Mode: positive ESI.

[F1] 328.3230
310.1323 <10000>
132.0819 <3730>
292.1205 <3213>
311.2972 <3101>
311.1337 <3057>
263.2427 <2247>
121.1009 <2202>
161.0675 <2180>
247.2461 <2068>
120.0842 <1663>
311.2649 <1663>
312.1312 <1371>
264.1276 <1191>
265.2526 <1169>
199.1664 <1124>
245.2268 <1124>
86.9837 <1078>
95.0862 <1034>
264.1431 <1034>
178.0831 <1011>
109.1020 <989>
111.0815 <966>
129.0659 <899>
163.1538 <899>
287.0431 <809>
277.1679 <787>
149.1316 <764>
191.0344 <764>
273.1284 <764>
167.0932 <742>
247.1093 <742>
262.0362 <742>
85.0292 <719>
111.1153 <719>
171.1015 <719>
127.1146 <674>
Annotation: Tentative composition C20H42NO2+. Much of the strong signal is not assigned to this ion. tR 1.5 min.

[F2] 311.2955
311.2959 <10000> (C20H39O2+ (precursor))
265.2545 <6260> (C18H33O+ (C2H6O lost))
247.2430 <3457> (C18H31+ (C2H8O2 lost))
123.1152 <1707>
81.0703 <1631> (C6H9+)
245.2259 <1414> (C18H29+ (C2H10O2 lost))
213.1238 <1403>
227.2035 <1261> (C14H27O2+ (C6H12 lost))
248.2465 <1239>
163.1498 <1228> (C12H19+ (C8H20O2 lost))
111.1178 <1207> (C8H15+)
266.2562 <1152>
97.1001 <1119> (C7H13+)
121.1010 <1108> (C9H13+ (C11H26O2 lost))
125.0984 <1087> (C8H13O+ (C12H26O lost))
135.1172 <1054> (C10H15+ (C10H24O2 lost))
143.1103 <1033>
109.1011 <967> (C8H13+)
129.0937 <924>
85.1020 <881> (C6H13+)
139.1170 <881>
149.1364 <815>
263.2398 <750> (C18H31O+ (C2H8O lost))
182.0902 <728>
167.1443 <663> (C11H19O+ (C9H20O lost))
309.2788 <641>
264.2465 <620>
138.1361 <609>
214.1340 <576>
95.0848 <565> (C7H11+)
221.2328 <565>
200.1680 <544>
264.1198 <544>
285.2816 <533> (C18H37O2+ (C2H2 lost))
246.2298 <522>
147.1191 <511> (C11H15+ (C9H24O2 lost))
Annotation: Likely formula C20H38O2 ([M+H]+, ion C20H39O2+). tR 1.5 min.

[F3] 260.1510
260.1516 <10000> (C12H22NO5+ (precursor))
214.1454 <2228> (C11H20NO3+ (CH2O2 lost))
196.1355 <1089> (C11H18NO2+ (CH2O2 + H2O lost))
128.0713 <1066> (C6H10NO2+ (C6H12O3 lost))
215.1539 <625>
223.0472 <577>
140.0740 <553>
113.0384 <521> (C9H5+ (C3H17NO5 lost))
122.0609 <433> (C7H8NO+ (C5H14O4 lost))
242.1398 <385> (C12H20NO4+ (H2O lost))
243.1423 <385>
198.1286 <369>
149.0135 <352>
216.1280 <352>
129.0589 <320>
220.1417 <296>
86.0976 <288> (C5H12N+ (C7H10O5 lost))
172.1308 <288>
221.1499 <272>
146.9765 <248>
96.0779 <232>
186.1389 <232>
226.1647 <232>
253.1272 <232>
111.0450 <216> (C6H7O2+ (C6H15NO3 lost))
160.1125 <216> (C11H14N+ (CH8O5 lost))
230.1531 <216>
136.0790 <208>
115.0332 <192>
130.0885 <192> (C6H12NO2+ (C6H10O3 lost))
231.0304 <192>
236.9451 <192>
140.0556 <176> (C3H10NO5+ (C9H12 lost))
152.1408 <176>
169.0697 <176>
184.9933 <176>
Annotation: Tentative composition C12H22NO5+. tR 1.6 min.

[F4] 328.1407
310.1306 <10000> (C15H20NO6+ (H2O lost))
292.1202 <4717> (C15H18NO5+ (2 H2O lost))
311.2924 <4678>
264.1267 <4329> (C14H18NO4+ (CH2O2 + H2O lost))
120.0809 <1871> (C8H10N+)
83.0851 <1423> (C6H11+)
328.1364 <1345>
132.0846 <1267>
179.1796 <1267>
311.1316 <1208>
310.0917 <1169>
187.0983 <1150> (C9H15O4+ (C6H7NO3 lost))
285.2822 <1092>
97.1001 <1053> (C7H13+)
166.0874 <1053> (C9H12NO2+ (C6H10O5 lost))
81.0693 <936> (C6H9+)
161.0688 <936>
136.0615 <916> (C4H10NO4+ (C11H12O3 lost))
263.2413 <838>
293.1246 <780>
312.2948 <760>
111.1167 <741> (C8H15+)
143.0689 <702>
244.0893 <702>
282.1446 <702>
112.0470 <663>
111.0241 <643>
292.0876 <643>
89.0601 <624> (C4H9O2+)
269.1509 <624>
278.0063 <624>
308.1827 <624>
130.0699 <585>
198.0876 <585>
79.0476 <565>
136.0388 <565> (C7H6NO2+ (C8H16O5 lost))
Annotation: Likely formula C15H21NO7 ([M+H]+, ion C15H22NO7+). tR 1.6 min.

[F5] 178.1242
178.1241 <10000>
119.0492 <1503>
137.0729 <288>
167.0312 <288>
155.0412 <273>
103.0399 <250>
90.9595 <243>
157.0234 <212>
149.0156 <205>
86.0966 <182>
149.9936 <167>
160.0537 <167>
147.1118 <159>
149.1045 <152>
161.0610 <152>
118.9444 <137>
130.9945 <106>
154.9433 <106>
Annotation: Composition C11H16NO+; not identified further. This scan alone may not settle the call. tR 1.6 min.

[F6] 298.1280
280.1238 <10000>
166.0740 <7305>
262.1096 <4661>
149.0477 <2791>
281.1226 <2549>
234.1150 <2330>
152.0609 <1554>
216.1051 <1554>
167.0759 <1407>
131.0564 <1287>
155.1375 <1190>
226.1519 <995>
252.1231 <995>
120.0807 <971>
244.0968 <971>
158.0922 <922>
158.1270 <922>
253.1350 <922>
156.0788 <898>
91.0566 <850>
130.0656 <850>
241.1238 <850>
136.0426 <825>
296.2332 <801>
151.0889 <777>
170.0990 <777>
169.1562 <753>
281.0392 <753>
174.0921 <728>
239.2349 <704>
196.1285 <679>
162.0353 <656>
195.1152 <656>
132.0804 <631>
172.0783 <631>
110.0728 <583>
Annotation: Composition C14H20NO6+; not identified further. This scan alone may not settle the call. Much of the strong signal is not assigned to this ion. tR 1.6 min.

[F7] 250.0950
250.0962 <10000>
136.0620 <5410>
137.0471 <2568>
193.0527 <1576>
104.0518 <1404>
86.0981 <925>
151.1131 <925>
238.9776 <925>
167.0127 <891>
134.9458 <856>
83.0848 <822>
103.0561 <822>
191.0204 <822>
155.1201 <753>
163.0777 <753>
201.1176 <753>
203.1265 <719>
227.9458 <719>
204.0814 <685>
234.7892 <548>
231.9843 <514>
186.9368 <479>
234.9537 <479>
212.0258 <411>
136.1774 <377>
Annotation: Composition C10H12N5O3+; not identified further. This scan alone may not settle the call. tR 1.6 min.

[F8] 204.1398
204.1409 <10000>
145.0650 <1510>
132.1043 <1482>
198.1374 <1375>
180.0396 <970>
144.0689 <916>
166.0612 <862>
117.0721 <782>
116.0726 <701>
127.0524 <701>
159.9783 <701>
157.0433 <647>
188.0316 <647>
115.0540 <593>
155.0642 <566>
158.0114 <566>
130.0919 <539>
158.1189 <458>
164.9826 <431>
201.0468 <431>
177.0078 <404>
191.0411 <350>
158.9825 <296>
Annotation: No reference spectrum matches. Formula: undetermined. Neutral losses: C3H9N to 145.0650. tR 1.6 min.

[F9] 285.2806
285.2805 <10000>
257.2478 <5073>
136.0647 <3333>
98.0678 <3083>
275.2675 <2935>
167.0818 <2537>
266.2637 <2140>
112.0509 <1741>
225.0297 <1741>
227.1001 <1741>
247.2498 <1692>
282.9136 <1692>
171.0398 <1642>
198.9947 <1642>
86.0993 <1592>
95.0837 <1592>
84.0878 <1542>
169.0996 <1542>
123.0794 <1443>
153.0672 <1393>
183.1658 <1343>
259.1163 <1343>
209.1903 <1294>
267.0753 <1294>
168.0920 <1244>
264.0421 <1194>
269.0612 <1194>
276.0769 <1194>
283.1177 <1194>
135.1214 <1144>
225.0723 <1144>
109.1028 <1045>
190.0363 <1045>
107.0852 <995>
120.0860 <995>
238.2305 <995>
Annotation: Tentative composition C18H37O2+. This scan alone may not settle the call. Much of the strong signal is not assigned to this ion. tR 1.6 min.

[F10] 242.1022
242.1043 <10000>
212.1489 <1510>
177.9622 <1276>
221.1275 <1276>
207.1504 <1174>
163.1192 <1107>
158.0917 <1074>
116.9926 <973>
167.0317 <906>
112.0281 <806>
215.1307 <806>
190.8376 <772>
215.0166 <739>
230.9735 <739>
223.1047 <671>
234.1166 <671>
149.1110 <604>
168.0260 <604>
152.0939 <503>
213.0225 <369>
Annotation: Tentative composition C11H16NO5+. This scan alone may not settle the call. tR 1.7 min.

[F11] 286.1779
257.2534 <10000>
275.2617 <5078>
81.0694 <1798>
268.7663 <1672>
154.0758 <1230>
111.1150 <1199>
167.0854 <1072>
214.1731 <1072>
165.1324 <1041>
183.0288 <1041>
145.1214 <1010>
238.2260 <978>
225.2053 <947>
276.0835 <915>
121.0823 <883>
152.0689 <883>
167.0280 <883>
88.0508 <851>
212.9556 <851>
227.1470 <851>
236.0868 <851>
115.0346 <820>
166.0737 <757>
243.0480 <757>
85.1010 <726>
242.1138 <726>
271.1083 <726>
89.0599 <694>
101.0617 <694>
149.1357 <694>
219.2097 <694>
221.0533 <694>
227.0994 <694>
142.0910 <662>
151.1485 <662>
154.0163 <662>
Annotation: Tentative composition C13H24N3O4+. This scan alone may not settle the call. Much of the strong signal is not assigned to this ion. tR 1.7 min.

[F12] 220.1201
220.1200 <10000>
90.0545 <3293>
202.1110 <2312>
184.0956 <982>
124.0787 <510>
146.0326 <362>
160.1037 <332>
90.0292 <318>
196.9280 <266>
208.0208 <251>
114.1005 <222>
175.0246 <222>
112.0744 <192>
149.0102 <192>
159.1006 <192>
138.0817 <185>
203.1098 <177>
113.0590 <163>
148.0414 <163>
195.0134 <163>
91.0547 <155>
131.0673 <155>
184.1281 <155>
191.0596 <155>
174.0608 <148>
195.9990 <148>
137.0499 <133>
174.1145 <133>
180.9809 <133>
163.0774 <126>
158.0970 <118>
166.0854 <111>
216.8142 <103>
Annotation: Composition C9H18NO5+; not identified further. This scan alone may not settle the call. tR 1.7 min.

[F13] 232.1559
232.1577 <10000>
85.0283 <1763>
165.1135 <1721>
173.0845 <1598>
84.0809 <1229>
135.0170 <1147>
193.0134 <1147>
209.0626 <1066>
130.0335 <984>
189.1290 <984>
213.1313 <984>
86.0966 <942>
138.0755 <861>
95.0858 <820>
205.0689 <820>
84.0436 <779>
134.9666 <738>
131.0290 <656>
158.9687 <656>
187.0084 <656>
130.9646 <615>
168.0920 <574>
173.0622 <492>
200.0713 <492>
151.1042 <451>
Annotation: Composition C11H22NO4+; not identified further. This scan alone may not settle the call. tR 1.7 min.

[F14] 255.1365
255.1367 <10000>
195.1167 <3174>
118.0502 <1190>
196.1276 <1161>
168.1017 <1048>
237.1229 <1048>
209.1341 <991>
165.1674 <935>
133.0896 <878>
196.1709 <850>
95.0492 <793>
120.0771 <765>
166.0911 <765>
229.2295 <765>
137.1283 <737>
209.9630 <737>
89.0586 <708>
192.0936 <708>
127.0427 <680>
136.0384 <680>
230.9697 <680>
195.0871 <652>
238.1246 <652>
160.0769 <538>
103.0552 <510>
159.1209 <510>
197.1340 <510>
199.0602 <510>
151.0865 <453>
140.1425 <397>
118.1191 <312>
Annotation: Tentative composition C12H19N2O4+. This scan alone may not settle the call. tR 1.7 min.

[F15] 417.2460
417.2473 <10000> (C17H33N6O6+ (precursor))
175.1216 <2360>
86.0970 <2079> (C5H12N+)
133.1052 <1028>
132.1099 <1005>
138.0564 <934> (C7H8NO2+)
415.1291 <888>
243.1275 <841>
176.1082 <748> (C11H14NO+)
81.0696 <701> (C6H9+)
241.0147 <701>
129.0666 <654> (C5H9N2O2+)
271.1851 <654>
130.0551 <631>
344.0331 <608>
355.2109 <608> (C15H27N6O4+ (C2H6O2 lost))
353.1884 <584>
375.1490 <584>
415.0977 <584>
130.1009 <561>
190.0377 <561>
209.0167 <561>
129.1017 <537>
233.1136 <537> (C9H17N2O5+ (C8H16N4O lost))
241.0924 <537>
358.2044 <537>
363.1019 <537>
308.2023 <514>
112.0848 <491>
139.0921 <491>
211.9338 <491>
228.0125 <491>
265.0683 <491>
374.1258 <491>
415.2813 <491>
148.0395 <467> (C8H6NO2+)
Annotation: Tentative composition C17H33N6O6+. This scan alone may not settle the call. tR 1.8 min.

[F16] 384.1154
252.0751 <10000> (C9H10N5O4+ (C5H8O4 lost))
384.1164 <4836> (C14H18N5O8+ (precursor))
162.0780 <2407>
188.0595 <1554>
253.0779 <1444>
295.1931 <1356>
234.0640 <1138>
120.8512 <941>
382.2813 <897>
132.0734 <831>
356.1566 <788>
170.1012 <744>
331.2328 <744>
136.0635 <722> (C5H6N5+)
163.0834 <700>
335.2189 <700>
140.0815 <678> (C6H10N3O+)
216.0541 <678>
333.2166 <678>
207.1366 <657>
168.0921 <635>
229.0559 <635>
265.1615 <635>
230.1032 <613>
358.4124 <613>
170.9389 <591>
235.1069 <547>
283.1400 <547>
339.2668 <547>
236.0921 <525>
373.6771 <525>
131.0036 <503>
355.1687 <503>
79.0573 <481>
190.0736 <481>
327.0791 <481>
Annotation: Tentatively S-N6-succinyladenosine, O=C(O)CC(Nc1ncnc2c1ncn2C1OC(CO)C(O)C1O)C(=O)O (C14H17N5O8, [M+H]+). tR 1.8 min.
Structure candidates for C14H17N5O8 [M+H]+, most likely first: S-N6-succinyladenosine, O=C(O)CC(Nc1ncnc2c1ncn2C1OC(CO)C(O)C1O)C(=O)O (51%); other (49%)

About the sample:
Organism or sample type: Mus musculus
Acquired on: maXis
Time: 6 months
Material: feces
Method: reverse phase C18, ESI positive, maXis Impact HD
Genotype: Cd8a knockout
Health: obese, CD8KO
Strain: C57Bl/6
Treatment: high-fat diet
Extract: ethanol-water (9:1)
Antibiotics: none
Project: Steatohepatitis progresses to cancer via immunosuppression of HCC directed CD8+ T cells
